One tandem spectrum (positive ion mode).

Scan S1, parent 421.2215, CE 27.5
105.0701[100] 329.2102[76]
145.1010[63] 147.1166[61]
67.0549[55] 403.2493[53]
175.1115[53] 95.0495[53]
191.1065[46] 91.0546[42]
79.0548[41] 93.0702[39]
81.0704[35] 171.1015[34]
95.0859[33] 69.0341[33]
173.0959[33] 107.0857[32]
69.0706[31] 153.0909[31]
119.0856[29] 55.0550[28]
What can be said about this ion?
Best ion formula, uncertain: C23H33O7+. Confidence 0.57.
Peaks:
- 55.0550 = C4H7+
- 67.0549 = C5H7+
- 69.0341 = C4H5O+
- 69.0706 = C5H9+
- 79.0548 = C6H7+
- 81.0704 = C6H9+
- 91.0546 = C7H7+
- 93.0702 = C7H9+
- 95.0495 = C6H7O+
- 95.0859 = C7H11+
- 105.0701 = C8H9+
- 107.0857 = C8H11+
- 119.0856 = C9H11+
- 145.1010 = C11H13+
- 147.1166 = C11H15+
- 153.0909 = C9H13O2+
- 171.1015 = C9H15O3+
- 173.0959 = C12H13O+
- 175.1115 = C12H15O+
- 191.1065 = C12H15O2+
- 329.2102 = C21H29O3+

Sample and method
Study organism: Hypericum longistylum
Mass spectrometer: Q Exactive
Project: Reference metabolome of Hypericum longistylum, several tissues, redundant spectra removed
